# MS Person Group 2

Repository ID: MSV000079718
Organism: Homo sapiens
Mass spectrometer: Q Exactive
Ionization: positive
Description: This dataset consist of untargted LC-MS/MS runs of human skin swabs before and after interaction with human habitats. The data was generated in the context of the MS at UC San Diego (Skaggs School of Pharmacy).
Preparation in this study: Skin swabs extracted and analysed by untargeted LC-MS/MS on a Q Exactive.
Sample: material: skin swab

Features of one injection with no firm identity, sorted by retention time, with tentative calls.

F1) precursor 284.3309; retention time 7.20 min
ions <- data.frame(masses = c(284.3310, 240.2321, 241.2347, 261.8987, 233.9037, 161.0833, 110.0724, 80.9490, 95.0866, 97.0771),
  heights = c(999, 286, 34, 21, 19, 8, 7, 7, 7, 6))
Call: Best ion formula, uncertain: C19H42N+. This scan alone may not settle the call.

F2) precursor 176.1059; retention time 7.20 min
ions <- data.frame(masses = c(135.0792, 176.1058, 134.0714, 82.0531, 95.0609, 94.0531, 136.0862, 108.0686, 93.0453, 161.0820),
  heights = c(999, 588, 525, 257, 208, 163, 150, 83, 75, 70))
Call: By mass alone: 134.0714 C7H8N3+.

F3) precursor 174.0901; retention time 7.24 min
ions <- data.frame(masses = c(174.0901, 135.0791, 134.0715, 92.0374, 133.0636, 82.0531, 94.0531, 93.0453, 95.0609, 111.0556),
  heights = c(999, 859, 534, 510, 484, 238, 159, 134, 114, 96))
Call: By mass alone: 134.0715 C7H8N3+.

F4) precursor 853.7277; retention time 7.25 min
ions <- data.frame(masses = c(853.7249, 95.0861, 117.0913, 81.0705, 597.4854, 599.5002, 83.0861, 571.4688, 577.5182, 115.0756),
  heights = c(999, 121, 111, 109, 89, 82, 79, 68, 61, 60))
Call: Best ion formula, uncertain: C53H98NaO6+.

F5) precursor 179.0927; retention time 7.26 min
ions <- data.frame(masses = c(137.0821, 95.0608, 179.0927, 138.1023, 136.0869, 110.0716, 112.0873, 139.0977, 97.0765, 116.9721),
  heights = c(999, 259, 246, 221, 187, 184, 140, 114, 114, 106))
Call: Precursor loses C2H2O to 137.0821, HNCO to 136.0869. Peaks explained: 137.0821 C6H9N4+, 136.0869 C7H10N3+, 110.0716 C5H8N3+, 95.0608 C5H7N2+. C8H11N4O+; most likely C8H10N4O as [M+H]+. No structure assigned.

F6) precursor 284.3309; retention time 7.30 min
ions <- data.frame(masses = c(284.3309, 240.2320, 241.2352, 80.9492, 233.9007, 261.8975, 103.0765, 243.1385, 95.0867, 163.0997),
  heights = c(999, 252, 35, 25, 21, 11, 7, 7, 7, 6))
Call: Best ion formula, uncertain: C19H42N+. This scan alone may not settle the call.

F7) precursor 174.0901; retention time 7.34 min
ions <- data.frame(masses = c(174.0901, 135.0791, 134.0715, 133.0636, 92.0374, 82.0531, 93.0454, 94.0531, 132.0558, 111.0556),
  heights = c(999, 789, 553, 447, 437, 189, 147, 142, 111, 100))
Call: By mass alone: 134.0715 C7H8N3+, 132.0558 C7H6N3+.

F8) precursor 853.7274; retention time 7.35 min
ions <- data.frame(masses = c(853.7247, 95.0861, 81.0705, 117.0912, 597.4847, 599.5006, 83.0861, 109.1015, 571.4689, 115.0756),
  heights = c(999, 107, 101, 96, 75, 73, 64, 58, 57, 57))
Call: Best ion formula, uncertain: C53H98NaO6+.

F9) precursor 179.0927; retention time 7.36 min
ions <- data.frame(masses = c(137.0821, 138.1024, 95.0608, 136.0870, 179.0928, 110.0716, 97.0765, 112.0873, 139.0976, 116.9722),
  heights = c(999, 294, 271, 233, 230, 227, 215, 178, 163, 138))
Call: Precursor loses C2H2O to 137.0821, HNCO to 136.0870. C8H11N4O+; most likely C8H10N4O as [M+H]+. No structure assigned.

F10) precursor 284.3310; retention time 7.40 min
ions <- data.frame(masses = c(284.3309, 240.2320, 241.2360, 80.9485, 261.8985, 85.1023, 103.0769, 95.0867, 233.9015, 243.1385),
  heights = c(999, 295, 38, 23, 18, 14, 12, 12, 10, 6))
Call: Best ion formula, uncertain: C19H42N+. This scan alone may not settle the call.

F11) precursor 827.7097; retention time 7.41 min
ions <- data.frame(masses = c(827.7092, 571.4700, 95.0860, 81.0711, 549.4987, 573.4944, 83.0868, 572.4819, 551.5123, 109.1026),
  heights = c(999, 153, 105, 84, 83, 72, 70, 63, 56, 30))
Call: The ion is C51H96NaO6+. This scan alone may not settle the call.

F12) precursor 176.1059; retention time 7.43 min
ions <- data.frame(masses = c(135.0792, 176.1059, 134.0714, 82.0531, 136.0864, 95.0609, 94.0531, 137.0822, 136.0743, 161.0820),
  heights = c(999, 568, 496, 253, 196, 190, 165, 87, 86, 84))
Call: By mass alone: 137.0822 C6H9N4+, 136.0864 C7H10N3+, 134.0714 C7H8N3+.

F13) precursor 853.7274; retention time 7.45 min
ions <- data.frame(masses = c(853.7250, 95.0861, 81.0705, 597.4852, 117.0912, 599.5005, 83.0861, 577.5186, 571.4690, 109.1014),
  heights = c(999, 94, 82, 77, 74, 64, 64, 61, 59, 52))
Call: Fragment formulas: 95.0861 C7H11+, 81.0705 C6H9+. Best ion formula, uncertain: C53H98NaO6+.

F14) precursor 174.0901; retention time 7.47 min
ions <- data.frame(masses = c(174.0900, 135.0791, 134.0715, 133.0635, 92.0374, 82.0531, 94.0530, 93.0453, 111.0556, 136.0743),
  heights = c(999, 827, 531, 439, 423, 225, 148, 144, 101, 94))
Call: By mass alone: 134.0715 C7H8N3+.

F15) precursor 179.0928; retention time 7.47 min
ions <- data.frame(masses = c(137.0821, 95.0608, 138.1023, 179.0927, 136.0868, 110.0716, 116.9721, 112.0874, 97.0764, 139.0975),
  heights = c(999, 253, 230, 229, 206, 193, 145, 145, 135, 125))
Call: Precursor loses C2H2O to 137.0821, HNCO to 136.0868. C8H11N4O+; most likely C8H10N4O as [M+H]+. No structure assigned.

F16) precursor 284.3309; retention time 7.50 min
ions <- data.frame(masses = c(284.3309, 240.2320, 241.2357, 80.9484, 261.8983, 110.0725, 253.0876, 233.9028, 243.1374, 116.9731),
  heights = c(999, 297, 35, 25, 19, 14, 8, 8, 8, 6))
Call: Best ion formula, uncertain: C19H42N+. This scan alone may not settle the call.

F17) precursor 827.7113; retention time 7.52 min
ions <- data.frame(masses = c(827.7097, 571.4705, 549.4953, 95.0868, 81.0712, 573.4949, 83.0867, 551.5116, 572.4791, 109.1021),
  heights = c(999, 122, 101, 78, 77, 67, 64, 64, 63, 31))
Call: The ion is C51H96NaO6+. Another ion of the same compound would help confirm this.

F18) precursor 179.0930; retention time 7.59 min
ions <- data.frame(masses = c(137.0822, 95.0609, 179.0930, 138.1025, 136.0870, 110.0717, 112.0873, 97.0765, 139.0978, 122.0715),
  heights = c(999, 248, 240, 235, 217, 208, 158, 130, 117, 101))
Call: Precursor loses C2H2O to 137.0822, HNCO to 136.0870. Assigned ions: 137.0822 C6H9N4+, 95.0609 C5H7N2+. C8H11N4O+; most likely C8H10N4O as [M+H]+. No structure assigned.

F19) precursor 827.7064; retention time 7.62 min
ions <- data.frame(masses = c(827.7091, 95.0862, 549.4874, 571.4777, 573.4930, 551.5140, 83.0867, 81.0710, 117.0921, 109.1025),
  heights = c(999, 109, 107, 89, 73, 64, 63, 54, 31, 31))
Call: Best ion formula, uncertain: C51H96NaO6+. This scan alone may not settle the call.

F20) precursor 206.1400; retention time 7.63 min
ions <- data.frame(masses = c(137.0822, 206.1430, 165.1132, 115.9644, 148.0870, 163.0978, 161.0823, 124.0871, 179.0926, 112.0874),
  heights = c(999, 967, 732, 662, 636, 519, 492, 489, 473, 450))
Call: Precursor loses C2H7N to 161.0823. By mass alone: 163.0978 C8H11N4+, 148.0870 C8H10N3+, 137.0822 C6H9N4+.

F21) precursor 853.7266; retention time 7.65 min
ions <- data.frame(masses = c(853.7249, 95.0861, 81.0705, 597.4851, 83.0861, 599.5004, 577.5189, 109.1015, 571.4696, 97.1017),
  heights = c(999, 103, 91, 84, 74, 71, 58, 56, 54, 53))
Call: Fragments: 597.4851 C37H66NaO4+, 95.0861 C7H11+, 83.0861 C6H11+, 81.0705 C6H9+. Best ion formula, uncertain: C53H98NaO6+.

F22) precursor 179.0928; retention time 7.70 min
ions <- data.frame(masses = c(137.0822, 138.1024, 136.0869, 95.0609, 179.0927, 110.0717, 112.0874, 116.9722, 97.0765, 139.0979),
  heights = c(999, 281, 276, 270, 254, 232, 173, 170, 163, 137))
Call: Precursor loses C2H2O to 137.0822, HNCO to 136.0869. Fragments: 137.0822 C6H9N4+, 136.0869 C7H10N3+, 112.0874 C5H10N3+, 110.0717 C5H8N3+, 97.0765 C5H9N2+, 95.0609 C5H7N2+. C8H11N4O+; most likely C8H10N4O as [M+H]+. No structure assigned.

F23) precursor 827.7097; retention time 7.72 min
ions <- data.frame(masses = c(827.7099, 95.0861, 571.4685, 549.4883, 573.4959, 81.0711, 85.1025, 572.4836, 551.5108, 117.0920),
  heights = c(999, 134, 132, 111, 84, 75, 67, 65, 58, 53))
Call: C51H96NaO6+; most likely C51H96O6 as [M+Na]+. No structure assigned. Class: Glycerolipids. This scan alone may not settle the call.

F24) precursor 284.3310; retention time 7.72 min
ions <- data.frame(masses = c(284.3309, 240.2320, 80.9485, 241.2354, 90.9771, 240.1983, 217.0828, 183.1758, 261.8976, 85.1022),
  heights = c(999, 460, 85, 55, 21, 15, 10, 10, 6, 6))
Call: Best ion formula, uncertain: C19H42N+. This scan alone may not settle the call.

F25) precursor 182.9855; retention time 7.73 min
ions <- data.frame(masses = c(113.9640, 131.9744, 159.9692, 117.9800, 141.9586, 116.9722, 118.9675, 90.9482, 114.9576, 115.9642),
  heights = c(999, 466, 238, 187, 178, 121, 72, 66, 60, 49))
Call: Likely inorganic or metal-containing ion.

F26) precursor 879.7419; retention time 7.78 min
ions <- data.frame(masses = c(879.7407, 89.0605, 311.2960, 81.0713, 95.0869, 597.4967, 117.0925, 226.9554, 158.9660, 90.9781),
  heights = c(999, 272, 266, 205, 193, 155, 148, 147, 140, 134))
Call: The ion is C55H100NaO6+. This scan alone may not settle the call.

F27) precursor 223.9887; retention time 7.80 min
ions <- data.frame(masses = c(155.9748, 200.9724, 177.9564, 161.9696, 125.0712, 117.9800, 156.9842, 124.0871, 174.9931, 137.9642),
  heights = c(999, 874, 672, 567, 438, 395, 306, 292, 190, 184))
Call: Likely inorganic or metal-containing ion.

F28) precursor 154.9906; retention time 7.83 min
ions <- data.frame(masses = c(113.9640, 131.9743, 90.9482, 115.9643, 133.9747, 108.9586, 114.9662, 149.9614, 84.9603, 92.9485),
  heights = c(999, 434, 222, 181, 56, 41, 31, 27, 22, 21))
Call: Likely inorganic or metal-containing ion.

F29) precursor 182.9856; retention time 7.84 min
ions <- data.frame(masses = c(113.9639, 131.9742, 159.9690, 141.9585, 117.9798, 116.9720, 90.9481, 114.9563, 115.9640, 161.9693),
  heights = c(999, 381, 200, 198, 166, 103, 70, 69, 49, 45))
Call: Likely inorganic or metal-containing ion.

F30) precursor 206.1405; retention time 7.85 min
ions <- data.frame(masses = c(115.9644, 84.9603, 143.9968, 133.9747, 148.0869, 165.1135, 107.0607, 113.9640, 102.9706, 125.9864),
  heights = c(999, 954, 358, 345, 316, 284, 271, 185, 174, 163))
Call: Best ion formula, uncertain: C10H16N5+. This scan alone may not settle the call. Much of the strong signal is not assigned to this ion.
